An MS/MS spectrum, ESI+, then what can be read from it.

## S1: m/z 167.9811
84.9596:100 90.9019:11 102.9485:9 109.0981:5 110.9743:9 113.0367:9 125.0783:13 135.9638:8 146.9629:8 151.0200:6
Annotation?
Reads as inorganic or metal-containing ion. Estimated probability 0.65. RT 1.7 min.

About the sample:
Acquired on: maXis
Sample metadata: method: polar C18 reverse phase, positive ESI, maXis Q-ToF; run type: blank
Study: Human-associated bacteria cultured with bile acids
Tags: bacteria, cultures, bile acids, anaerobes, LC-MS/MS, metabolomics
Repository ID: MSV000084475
